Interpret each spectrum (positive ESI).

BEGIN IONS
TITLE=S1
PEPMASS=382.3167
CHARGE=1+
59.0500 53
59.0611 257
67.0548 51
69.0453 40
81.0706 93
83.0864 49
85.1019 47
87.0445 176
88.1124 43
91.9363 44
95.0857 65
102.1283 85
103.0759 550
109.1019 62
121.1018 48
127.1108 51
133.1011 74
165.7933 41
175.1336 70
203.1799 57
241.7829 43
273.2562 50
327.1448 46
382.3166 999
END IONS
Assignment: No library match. Candidate ion formulas, none certain: C20H40N5O2+ (88% of fragment height). Small ions: 133.1011 C10H13+, 121.1018 C9H13+, 109.1019 C8H13+, 102.1283 C6H16N+, 95.0857 C7H11+, 88.1124 C5H14N+, 87.0445 C4H7O2+, 85.1019 C6H13+, 83.0864 C6H11+, 81.0706 C6H9+, 69.0453 C3H5N2+, 67.0548 C5H7+, 59.0611 C2H7N2+, 59.0500 C3H7O+. It comes off at 221 s.

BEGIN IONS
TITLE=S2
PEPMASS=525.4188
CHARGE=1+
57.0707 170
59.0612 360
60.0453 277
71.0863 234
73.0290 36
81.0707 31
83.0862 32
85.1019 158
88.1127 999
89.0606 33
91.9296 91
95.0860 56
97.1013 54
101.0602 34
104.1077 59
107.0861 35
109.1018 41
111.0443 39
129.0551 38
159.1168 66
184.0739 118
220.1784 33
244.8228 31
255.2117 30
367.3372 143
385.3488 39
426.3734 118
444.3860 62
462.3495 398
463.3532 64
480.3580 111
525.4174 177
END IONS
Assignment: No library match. No formula scored well. Small ions: 159.1168 C12H15+, 104.1077 C5H14NO+, 97.1013 C7H13+, 95.0860 C7H11+, 88.1127 C5H14N+, 85.1019 C6H13+, 71.0863 C5H11+, 60.0453 C2H6NO+, 59.0612 C2H7N2+, 57.0707 C4H9+. It comes off at 221 s.

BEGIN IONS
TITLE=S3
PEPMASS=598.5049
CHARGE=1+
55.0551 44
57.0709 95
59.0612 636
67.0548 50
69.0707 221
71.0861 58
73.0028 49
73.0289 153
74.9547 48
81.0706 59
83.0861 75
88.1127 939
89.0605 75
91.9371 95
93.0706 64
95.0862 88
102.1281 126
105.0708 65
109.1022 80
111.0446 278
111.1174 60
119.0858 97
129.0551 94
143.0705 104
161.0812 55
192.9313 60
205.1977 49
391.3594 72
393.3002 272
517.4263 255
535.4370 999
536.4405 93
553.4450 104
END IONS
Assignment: Best ion formula, uncertain: C35H68NO6+. Estimated probability 0.50. It comes off at 221 s.
Fragment ions: 553.4450 = C33H61O6+ (C2H7N lost) | 535.4370 = C33H59O5+ (C2H9NO lost) | 517.4263 = C33H57O4+ (C2H11NO2 lost) | 391.3594 = C26H47O2+ | 161.0812 = C7H13O4+ | 143.0705 = C7H11O3+ | 129.0551 = C6H9O3+ | 119.0858 = C9H11+ | 111.1174 = C8H15+ | 111.0446 = C6H7O2+ | 109.1022 = C8H13+ | 105.0708 = C8H9+ | 95.0862 = C7H11+ | 93.0706 = C7H9+ | 83.0861 = C6H11+ | 81.0706 = C6H9+ | 73.0289 = C3H5O2+ | 71.0861 = C5H11+ | 69.0707 = C5H9+ | 67.0548 = C5H7+ | 57.0709 = C4H9+ | 55.0551 = C4H7+

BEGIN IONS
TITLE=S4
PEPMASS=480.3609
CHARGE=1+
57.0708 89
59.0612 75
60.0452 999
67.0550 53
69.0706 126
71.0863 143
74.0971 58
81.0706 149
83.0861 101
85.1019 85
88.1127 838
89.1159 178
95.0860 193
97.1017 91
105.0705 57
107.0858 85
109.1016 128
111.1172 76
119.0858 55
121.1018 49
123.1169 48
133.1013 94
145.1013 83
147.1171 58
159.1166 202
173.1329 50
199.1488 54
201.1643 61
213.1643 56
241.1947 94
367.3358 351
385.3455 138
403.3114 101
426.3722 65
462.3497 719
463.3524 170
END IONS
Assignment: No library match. Candidate ion formulas, none certain: C28H51NO3P+ (91% of fragment height); C30H46N3O2+ (91% of fragment height). If right, neutral C28H50NO3P, [M+H]+. Under C28H51NO3P+: main product ions: 367.3358 C27H43+, 241.1947 C18H25+, 213.1643 C16H21+, 201.1643 C15H21+, 199.1488 C15H19+, 173.1329 C13H17+, 159.1166 C12H15+, 147.1171 C11H15+, 145.1013 C11H13+, 133.1013 C10H13+, 123.1169 C9H15+, 121.1018 C9H13+, 119.0858 C9H11+, 111.1172 C8H15+, 109.1016 C8H13+, 107.0858 C8H11+, 105.0705 C8H9+, 97.1017 C7H13+, 95.0860 C7H11+, 88.1127 C5H14N+, 85.1019 C6H13+, 83.0861 C6H11+, 81.0706 C6H9+, 74.0971 C4H12N+, 71.0863 C5H11+, 69.0706 C5H9+, 67.0550 C5H7+, 57.0708 C4H9+. It comes off at 222 s.

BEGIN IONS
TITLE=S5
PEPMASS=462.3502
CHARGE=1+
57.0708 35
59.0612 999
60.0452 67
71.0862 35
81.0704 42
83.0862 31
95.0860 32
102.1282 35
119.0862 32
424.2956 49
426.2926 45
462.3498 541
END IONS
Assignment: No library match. Candidate ion formulas, none certain: C27H48N3OS+ (84% of fragment height). Small ions: 60.0452 C2H6NO+, 59.0612 C2H7N2+. It comes off at 223 s.

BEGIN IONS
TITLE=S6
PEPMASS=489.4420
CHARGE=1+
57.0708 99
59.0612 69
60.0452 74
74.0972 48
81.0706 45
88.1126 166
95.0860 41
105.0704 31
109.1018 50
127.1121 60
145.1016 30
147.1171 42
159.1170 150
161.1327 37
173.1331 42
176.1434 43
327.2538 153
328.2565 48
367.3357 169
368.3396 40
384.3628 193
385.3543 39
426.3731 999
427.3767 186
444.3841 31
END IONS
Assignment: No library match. Candidate ion formulas, none certain: C31H57N2O2+ (84% of fragment height). Small ions: 159.1170 C12H15+, 109.1018 C8H13+, 88.1126 C5H14N+, 60.0452 C2H6NO+, 59.0612 C2H7N2+, 57.0708 C4H9+. It comes off at 223 s.

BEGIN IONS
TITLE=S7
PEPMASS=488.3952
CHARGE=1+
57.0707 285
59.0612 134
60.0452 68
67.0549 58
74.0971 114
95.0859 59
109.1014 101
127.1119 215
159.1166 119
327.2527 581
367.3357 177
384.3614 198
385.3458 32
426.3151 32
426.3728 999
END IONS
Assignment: Best ion formula, uncertain: C27H54NO6+. It comes off at 224 s.
Fragment ions: 327.2527 = C19H35O4+ (C8H19NO2 lost) | 159.1166 = C12H15+ | 127.1119 = C8H15O+ | 109.1014 = C8H13+ | 95.0859 = C7H11+ | 67.0549 = C5H7+ | 57.0707 = C4H9+

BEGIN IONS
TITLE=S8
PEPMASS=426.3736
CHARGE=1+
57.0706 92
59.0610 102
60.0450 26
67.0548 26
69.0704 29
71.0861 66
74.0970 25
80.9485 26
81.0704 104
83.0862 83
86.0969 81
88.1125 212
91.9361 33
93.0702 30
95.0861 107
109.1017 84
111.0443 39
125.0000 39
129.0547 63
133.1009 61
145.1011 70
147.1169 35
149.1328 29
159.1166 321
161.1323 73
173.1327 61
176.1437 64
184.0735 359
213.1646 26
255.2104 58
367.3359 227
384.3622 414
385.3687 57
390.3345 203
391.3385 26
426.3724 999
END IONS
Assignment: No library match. No formula scored well. Small ions: 173.1327 C13H17+, 149.1328 C11H17+, 147.1169 C11H15+, 145.1011 C11H13+, 109.1017 C8H13+, 95.0861 C7H11+, 93.0702 C7H9+, 88.1125 C5H14N+, 86.0969 C5H12N+, 83.0862 C6H11+, 81.0704 C6H9+, 74.0970 C4H12N+, 71.0861 C5H11+, 69.0704 C5H9+, 67.0548 C5H7+, 60.0450 C2H6NO+, 59.0610 C2H7N2+, 57.0706 C4H9+. It comes off at 224 s.

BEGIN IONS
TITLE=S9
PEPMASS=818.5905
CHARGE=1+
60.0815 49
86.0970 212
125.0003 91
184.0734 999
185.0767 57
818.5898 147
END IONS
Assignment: A weak lead: PC 36:2;O2, C44H84NO10P, [M+H]+. Estimated probability 0.68. It comes off at 224 s.
Fragment ions: 818.5898 = C44H85NO10P+ (precursor) | 184.0734 = C5H15NO4P+ | 125.0003 = C2H6O4P+ | 86.0970 = C5H12N+ | 60.0815 = C3H10N+

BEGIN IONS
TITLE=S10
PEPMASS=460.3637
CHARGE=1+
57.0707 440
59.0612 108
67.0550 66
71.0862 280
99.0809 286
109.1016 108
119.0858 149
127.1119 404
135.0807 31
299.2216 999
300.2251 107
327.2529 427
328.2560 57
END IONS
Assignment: Best ion formula, uncertain: C25H50NO6+. It comes off at 226 s.
Fragment ions: 327.2529 = C19H35O4+ (C6H15NO2 lost) | 299.2216 = C17H31O4+ (C8H19NO2 lost) | 127.1119 = C8H15O+ | 119.0858 = C9H11+ | 109.1016 = C8H13+ | 99.0809 = C6H11O+ | 71.0862 = C5H11+ | 67.0550 = C5H7+ | 57.0707 = C4H9+

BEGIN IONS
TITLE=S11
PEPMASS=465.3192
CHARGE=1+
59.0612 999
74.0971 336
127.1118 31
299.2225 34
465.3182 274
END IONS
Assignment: Best ion formula, uncertain: C25H46NaO6+. Some main peaks are unassigned, so the spectrum may be mixed. It comes off at 226 s.

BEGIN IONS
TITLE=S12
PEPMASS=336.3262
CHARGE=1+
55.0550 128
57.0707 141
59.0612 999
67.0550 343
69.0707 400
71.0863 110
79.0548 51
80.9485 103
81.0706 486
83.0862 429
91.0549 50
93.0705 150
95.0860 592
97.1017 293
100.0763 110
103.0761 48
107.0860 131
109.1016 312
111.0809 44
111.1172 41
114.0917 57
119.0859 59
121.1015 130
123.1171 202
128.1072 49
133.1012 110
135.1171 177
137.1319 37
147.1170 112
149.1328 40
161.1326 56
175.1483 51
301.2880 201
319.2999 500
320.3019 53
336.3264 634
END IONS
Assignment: Composition C22H42NO+; not identified further. A better scan would help confirm this. Estimated probability 0.96. It comes off at 228 s.
Fragment ions: 336.3264 = C22H42NO+ (precursor) | 319.2999 = C22H39O+ (NH3 lost) | 301.2880 = C22H37+ (H2O + NH3 lost) | 175.1483 = C13H19+ (C9H23NO lost) | 161.1326 = C12H17+ (C10H25NO lost) | 149.1328 = C11H17+ (C11H25NO lost) | 147.1170 = C11H15+ (C11H27NO lost) | 135.1171 = C10H15+ | 133.1012 = C10H13+ | 128.1072 = C7H14NO+ | 123.1171 = C9H15+ | 121.1015 = C9H13+ | 119.0859 = C9H11+ | 114.0917 = C6H12NO+ | 111.1172 = C8H15+ | 111.0809 = C7H11O+ | 109.1016 = C8H13+ | 107.0860 = C8H11+ | 100.0763 = C5H10NO+ | 97.1017 = C7H13+ | 95.0860 = C7H11+ | 93.0705 = C7H9+ | 91.0549 = C7H7+ | 83.0862 = C6H11+ | 81.0706 = C6H9+ | 79.0548 = C6H7+ | 71.0863 = C5H11+ | 69.0707 = C5H9+ | 67.0550 = C5H7+ | 57.0707 = C4H9+ | 55.0550 = C4H7+

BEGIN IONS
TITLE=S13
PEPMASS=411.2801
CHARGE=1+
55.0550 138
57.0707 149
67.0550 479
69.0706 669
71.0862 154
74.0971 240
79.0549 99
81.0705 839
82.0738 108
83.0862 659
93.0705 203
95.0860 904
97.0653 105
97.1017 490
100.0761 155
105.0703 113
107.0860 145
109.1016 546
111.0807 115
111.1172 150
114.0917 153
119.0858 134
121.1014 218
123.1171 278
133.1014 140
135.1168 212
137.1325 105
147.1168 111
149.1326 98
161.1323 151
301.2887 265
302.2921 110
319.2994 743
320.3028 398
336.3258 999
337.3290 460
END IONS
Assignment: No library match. No formula scored well. Small ions: 161.1323 C12H17+, 149.1326 C11H17+, 147.1168 C11H15+, 137.1325 C10H17+, 135.1168 C10H15+, 133.1014 C10H13+, 123.1171 C9H15+, 121.1014 C9H13+, 119.0858 C9H11+, 111.1172 C8H15+, 109.1016 C8H13+, 107.0860 C8H11+, 105.0703 C8H9+, 97.1017 C7H13+, 95.0860 C7H11+, 93.0705 C7H9+, 83.0862 C6H11+, 81.0705 C6H9+, 79.0549 C6H7+, 74.0971 C4H12N+, 71.0862 C5H11+, 69.0706 C5H9+, 67.0550 C5H7+, 57.0707 C4H9+, 55.0550 C4H7+. It comes off at 229 s.

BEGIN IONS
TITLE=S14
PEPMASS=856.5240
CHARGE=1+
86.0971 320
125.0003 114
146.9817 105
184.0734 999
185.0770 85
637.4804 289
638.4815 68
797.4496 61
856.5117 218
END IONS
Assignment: Best ion formula, uncertain: C43H80NNaO12P+. This ion alone may not settle the call. Estimated probability 0.50. It comes off at 232 s.
Fragment ions: 146.9817 = C2H5NaO4P+ | 86.0971 = C5H12N+

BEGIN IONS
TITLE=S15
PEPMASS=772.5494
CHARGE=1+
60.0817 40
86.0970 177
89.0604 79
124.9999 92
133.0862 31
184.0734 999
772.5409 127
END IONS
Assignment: Probably PC 34:3;O, C42H78NO9P, as [M+H]+. Estimated probability 0.87. It comes off at 233 s.
Fragment ions: 184.0734 = C5H15NO4P+ | 124.9999 = C2H6O4P+ | 86.0970 = C5H12N+

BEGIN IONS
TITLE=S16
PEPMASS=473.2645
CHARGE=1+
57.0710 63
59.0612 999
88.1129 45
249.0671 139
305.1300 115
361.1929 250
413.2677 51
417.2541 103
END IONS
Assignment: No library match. Candidate ion formulas, none certain: C26H37N2O6+ (89% of fragment height). Small ions: 59.0612 C2H7N2+, 57.0710 C4H9+. It comes off at 234 s.

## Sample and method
Source: Homo sapiens
Extract: chloroform/methanol (2:1)
Material: plasma
Dataset: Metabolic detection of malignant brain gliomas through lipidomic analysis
